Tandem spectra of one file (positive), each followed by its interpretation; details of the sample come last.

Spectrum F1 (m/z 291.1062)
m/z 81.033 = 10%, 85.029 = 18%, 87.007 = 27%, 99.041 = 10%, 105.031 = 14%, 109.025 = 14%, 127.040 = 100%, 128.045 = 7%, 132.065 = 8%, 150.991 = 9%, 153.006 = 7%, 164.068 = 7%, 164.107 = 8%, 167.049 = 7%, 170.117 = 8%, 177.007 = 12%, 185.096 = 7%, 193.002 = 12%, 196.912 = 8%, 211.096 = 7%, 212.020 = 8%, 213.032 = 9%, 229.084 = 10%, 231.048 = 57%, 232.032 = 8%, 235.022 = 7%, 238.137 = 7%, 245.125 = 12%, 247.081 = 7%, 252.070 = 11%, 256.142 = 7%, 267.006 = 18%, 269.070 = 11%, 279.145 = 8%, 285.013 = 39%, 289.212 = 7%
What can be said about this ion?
Ion formula probably C12H19O8+. Observed at 1.4 min.

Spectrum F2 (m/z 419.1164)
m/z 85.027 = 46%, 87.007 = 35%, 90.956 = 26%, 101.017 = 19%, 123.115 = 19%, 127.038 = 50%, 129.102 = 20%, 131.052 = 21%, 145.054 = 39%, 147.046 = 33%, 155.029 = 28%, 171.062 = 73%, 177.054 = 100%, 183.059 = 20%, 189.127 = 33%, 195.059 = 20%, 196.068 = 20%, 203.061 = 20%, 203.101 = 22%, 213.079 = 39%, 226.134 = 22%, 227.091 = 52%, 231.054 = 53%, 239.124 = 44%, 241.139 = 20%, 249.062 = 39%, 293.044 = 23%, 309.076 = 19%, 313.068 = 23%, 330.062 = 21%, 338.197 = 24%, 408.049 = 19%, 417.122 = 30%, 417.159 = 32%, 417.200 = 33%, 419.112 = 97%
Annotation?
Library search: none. Formula: undetermined. Low-mass fragments fit 87.007 C3H3O3+. Observed at 1.5 min.

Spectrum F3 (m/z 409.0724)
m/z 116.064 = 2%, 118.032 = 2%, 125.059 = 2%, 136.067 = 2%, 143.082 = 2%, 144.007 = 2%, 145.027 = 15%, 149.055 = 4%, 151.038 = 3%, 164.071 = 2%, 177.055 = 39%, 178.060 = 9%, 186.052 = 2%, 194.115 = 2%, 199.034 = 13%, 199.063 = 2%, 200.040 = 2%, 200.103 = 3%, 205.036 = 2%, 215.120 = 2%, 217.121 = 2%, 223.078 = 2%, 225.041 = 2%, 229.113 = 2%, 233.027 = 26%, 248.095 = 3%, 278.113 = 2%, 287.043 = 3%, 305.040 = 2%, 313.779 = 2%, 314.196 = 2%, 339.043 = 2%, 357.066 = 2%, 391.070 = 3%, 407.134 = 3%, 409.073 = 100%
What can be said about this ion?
Likely O-Feruloylgalactaric acid, COc1cc(C=CC(=O)OC(C(=O)O)C(O)C(O)C(O)C(=O)O)ccc1O (C16H18O11, [M+Na]+). Likely class: Organooxygen compounds. (p = 0.81). Observed at 1.4 min.
Candidates for C16H18O11 [M+Na]+, with the chance of each: O-Feruloylgalactaric acid, COc1cc(C=CC(=O)OC(C(=O)O)C(O)C(O)C(O)C(=O)O)ccc1O (81%); something else (19%)
Assigned peaks: 125.059 C7H9O2+ from *c1ccc(O)c(OC)c1; 145.027 C9H5O2+; 149.055 C7H10NaO2+; 151.038 C8H7O3+; 177.055 C10H9O3+ feruloyl acylium; 199.034 C10H8NaO3+; 233.027 C8H9O8+; 409.073 C16H18NaO11+ precursor

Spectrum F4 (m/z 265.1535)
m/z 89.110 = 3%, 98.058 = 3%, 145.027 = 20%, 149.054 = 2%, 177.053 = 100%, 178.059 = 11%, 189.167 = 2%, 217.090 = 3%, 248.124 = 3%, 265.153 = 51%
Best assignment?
Tentatively Feruloylputrescine, COc1cc(C=CC(=O)NCCCCN)ccc1O (C14H20N2O3, [M+H]+). This scan alone may not settle the call. (p = 0.50). Observed at 1.4 min.
Candidates for C14H20N2O3 [M+H]+, with the chance of each: Feruloylputrescine, COc1cc(C=CC(=O)NCCCCN)ccc1O (50%); COc1ccc(C=CC(=O)NCCCCN)cc1O (13%); something else (37%)
Assigned peaks: 145.027 C9H5O2+; 177.053 C10H9O3+; 265.153 C14H21N2O3+ precursor

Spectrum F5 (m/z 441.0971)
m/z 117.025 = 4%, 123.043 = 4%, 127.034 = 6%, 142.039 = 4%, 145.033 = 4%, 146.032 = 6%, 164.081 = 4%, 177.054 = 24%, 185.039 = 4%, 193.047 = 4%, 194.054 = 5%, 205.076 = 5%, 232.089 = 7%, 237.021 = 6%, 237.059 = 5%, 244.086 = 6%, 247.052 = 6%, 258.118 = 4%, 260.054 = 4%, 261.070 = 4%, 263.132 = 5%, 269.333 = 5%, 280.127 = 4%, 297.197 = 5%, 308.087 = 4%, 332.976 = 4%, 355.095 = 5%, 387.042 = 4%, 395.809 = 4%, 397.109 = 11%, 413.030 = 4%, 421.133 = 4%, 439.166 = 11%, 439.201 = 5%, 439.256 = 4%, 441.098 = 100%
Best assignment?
Ion formula probably C17H22NaO12+. This scan alone may not settle the call. Observed at 1.4 min.

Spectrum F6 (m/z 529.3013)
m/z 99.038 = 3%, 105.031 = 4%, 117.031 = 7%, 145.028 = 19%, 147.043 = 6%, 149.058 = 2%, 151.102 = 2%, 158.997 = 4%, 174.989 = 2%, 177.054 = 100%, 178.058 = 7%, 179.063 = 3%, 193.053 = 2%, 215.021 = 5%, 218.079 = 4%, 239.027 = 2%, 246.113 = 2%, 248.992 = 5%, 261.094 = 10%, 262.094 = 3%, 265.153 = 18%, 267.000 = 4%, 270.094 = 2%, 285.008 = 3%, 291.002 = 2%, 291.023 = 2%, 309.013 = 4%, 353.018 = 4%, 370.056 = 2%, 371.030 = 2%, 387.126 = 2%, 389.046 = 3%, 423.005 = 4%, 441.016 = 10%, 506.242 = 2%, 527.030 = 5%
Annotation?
Ion formula probably C28H41N4O6+. Another ion of the same compound would help confirm this. (p = 0.51). Observed at 1.5 min.
Assigned peaks: 145.028 C9H5O2+; 147.043 C9H7O2+; 177.054 C10H9O3+; 265.153 C14H21N2O3+

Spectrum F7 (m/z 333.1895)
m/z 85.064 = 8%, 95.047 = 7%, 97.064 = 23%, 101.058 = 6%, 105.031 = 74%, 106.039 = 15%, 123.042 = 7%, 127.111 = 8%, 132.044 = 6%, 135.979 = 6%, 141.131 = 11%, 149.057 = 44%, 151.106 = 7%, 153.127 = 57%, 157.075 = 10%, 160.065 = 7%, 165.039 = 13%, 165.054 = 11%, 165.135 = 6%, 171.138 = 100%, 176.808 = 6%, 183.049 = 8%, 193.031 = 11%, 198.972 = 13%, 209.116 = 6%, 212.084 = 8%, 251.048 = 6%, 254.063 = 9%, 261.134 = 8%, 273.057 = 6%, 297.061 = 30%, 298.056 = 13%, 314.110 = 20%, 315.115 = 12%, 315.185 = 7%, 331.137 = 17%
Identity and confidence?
Ion formula probably C16H29O7+. Much of the strong signal is not assigned to this ion. Observed at 1.5 min.

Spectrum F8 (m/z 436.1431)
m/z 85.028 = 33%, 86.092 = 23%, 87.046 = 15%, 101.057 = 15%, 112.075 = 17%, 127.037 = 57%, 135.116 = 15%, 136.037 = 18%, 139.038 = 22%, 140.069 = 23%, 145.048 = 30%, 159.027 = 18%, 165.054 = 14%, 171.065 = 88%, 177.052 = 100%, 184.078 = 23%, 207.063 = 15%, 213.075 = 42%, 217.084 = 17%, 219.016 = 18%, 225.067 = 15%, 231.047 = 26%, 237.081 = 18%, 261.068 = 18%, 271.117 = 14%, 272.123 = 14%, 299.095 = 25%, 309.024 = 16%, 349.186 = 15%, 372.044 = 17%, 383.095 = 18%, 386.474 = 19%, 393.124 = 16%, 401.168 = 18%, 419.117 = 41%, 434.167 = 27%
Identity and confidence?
Ion formula C17H26NO12+; adduct and structure open. Likely class: Organooxygen compounds. This scan alone may not settle the call. (p = 0.97). Observed at 1.4 min.
Assigned peaks: 85.028 C4H5O2+; 127.037 C6H7O3+; 135.116 C10H15+; 139.038 C7H7O3+; 145.048 C6H9O4+; 159.027 C6H7O5+; 165.054 C9H9O3+; 171.065 C8H11O4+; 207.063 C11H11O4+; 213.075 C10H13O5+; 217.084 C13H13O3+; 231.047 C9H11O7+; 271.117 C13H19O6+; 299.095 C10H19O10+; 383.095 C17H19O10+; 419.117 C17H23O12+

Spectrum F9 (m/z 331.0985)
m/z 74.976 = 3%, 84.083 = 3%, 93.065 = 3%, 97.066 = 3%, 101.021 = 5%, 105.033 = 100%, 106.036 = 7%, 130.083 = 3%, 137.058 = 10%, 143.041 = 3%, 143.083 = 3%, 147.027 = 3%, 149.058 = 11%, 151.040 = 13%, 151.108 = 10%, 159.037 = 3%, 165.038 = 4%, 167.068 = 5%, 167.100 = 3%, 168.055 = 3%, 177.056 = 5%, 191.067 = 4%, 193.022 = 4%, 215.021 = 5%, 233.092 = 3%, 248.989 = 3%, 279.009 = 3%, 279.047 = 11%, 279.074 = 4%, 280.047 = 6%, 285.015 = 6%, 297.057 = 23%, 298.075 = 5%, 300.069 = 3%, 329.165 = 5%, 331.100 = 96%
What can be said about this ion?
Ion C12H20NaO9+, likely [M+Na]+ of C12H20O9; structure open. Another ion of the same compound would help confirm this. (p = 0.83). Observed at 1.4 min.
Assigned peaks: 101.021 C2H6NaO3+; 105.033 C7H5O+; 149.058 C9H9O2+; 151.108 C8H16NaO+; 165.038 C5H9O6+; 167.068 C9H11O3+; 331.100 C12H20NaO9+ precursor

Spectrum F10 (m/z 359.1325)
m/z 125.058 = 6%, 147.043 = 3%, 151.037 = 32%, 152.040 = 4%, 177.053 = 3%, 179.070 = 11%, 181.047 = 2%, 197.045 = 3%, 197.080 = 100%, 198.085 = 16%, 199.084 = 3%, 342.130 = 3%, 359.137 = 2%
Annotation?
[M+H]+ of C16H22O9; a weak lead is COc1cc(C(=O)CCOC2OC(CO)C(O)C(O)C2O)ccc1O or something close to it. (p = 0.52). Observed at 1.6 min.
Candidates for C16H22O9 [M+H]+, with the chance of each: COc1cc(C(=O)CCOC2OC(CO)C(O)C(O)C2O)ccc1O (19%); something else (81%)
Assigned peaks: 125.058 C7H9O2+; 151.037 C8H7O3+; 179.070 C10H11O3+; 197.080 C10H13O4+

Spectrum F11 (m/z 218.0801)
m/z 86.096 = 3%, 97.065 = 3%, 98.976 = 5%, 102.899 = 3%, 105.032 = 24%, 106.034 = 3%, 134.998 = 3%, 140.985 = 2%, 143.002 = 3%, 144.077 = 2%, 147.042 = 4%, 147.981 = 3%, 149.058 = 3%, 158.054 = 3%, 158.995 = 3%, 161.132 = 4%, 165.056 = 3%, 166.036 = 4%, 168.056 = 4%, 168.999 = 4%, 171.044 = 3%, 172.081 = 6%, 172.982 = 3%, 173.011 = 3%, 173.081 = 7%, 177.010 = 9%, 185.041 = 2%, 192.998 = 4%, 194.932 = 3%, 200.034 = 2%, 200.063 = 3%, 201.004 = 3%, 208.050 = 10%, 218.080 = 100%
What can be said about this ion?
Ion formula probably C12H12NO3+. Observed at 1.6 min.

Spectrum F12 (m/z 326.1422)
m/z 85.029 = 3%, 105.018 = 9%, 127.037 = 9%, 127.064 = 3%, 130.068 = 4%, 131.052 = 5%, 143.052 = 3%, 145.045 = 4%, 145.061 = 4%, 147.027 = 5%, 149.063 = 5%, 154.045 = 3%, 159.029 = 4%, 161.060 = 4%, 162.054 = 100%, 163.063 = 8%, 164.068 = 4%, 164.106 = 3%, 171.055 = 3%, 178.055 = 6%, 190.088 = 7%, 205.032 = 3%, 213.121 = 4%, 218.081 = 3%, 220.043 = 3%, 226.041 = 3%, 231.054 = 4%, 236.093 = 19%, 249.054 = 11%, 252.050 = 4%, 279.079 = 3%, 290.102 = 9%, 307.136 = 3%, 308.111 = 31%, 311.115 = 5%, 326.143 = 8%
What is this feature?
Ion formula probably C12H24NO9+. This scan alone may not settle the call. (p = 0.87). Observed at 1.4 min.
Assigned peaks: 105.018 C3H5O4+; 127.037 C6H7O3+; 162.054 C9H8NO2+; 326.143 C12H24NO9+ precursor

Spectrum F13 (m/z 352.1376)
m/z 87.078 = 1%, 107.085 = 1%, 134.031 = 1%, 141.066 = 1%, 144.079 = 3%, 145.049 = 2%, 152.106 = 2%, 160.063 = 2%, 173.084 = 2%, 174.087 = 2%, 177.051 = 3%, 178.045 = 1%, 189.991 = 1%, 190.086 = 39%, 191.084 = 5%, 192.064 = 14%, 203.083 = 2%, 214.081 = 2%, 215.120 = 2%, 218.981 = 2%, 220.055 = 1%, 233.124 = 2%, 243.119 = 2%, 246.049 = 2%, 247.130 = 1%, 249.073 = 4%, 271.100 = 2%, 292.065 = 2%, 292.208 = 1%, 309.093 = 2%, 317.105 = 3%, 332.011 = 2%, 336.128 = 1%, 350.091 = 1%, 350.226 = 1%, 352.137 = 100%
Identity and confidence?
Ion C17H22NO7+, likely [M+H]+ of C17H21NO7; structure open. This scan alone may not settle the call. (p = 0.89). Observed at 1.4 min.
Candidates for C17H21NO7 [M+H]+, with the chance of each: Cn1c(=O)cc(COC2OC(CO)C(O)C(O)C2O)c2ccccc21 (in silico) (7%); Cn1c(COC2OC(CO)C(O)C(O)C2O)cc(=O)c2ccccc21 (in silico) (6%); something else (87%)
Assigned peaks: 144.079 C10H10N+; 145.049 C6H9O4+; 152.106 C9H14NO+; 190.086 C11H12NO2+; 191.084 C15H11+; 192.064 C10H10NO3+; 203.083 C16H11+; 249.073 C13H13O5+; 309.093 C15H17O7+; 352.137 C17H22NO7+ precursor

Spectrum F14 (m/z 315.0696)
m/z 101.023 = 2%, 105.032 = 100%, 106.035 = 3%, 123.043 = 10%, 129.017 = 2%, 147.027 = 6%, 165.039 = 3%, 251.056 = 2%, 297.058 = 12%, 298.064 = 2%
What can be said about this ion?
Tentatively 2-benzoyloxy-3,4,5-trihydroxyhexanedioic acid, O=C(OC(C(=O)O)C(O)C(O)C(O)C(=O)O)c1ccccc1 (C13H14O9, [M+H]+). (p = 0.65). Observed at 1.5 min.
Candidates for C13H14O9 [M+H]+, with the chance of each: 2-benzoyloxy-3,4,5-trihydroxyhexanedioic acid, O=C(OC(C(=O)O)C(O)C(O)C(O)C(=O)O)c1ccccc1 (65%); something else (35%)
Assigned peaks: 105.032 C7H5O+; 123.043 C7H7O2+; 147.027 C5H7O5+; 297.058 C13H13O8+

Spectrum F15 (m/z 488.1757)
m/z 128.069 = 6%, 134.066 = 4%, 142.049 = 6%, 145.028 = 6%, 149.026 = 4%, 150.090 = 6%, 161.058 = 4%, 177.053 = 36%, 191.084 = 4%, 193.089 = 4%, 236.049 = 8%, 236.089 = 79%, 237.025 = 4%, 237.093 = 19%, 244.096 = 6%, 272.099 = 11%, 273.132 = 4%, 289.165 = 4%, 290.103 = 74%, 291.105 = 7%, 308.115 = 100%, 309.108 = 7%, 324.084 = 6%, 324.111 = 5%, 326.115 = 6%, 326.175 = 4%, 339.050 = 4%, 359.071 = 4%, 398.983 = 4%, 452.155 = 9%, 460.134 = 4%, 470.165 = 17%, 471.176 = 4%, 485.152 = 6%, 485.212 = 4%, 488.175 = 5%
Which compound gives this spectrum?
Ion formula probably C21H30NO12+. (p = 0.58). Observed at 1.4 min.
Assigned peaks: 128.069 C6H10NO2+; 142.049 C6H8NO3+; 145.028 C9H5O2+; 150.090 C9H12NO+; 177.053 C10H9O3+; 236.089 C12H14NO4+; 244.096 C14H14NO3+; 273.132 C13H21O6+; 289.165 C14H25O6+; 290.103 C15H16NO5+; 309.108 C19H17O4+; 324.084 C18H14NO5+; 452.155 C21H26NO10+; 470.165 C21H28NO11+; 488.175 C21H30NO12+ precursor

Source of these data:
Species: Citrus sinensis
MS platform: maXis 4G
Study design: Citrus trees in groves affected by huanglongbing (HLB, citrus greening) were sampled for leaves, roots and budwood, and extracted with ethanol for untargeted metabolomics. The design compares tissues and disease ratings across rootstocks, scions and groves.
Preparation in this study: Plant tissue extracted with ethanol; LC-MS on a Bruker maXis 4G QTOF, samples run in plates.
Sample: genotype: rootstock: Cleopatra Mandarin; material: Budwood; strain: Temple; hlb disease rating: 3.5
Data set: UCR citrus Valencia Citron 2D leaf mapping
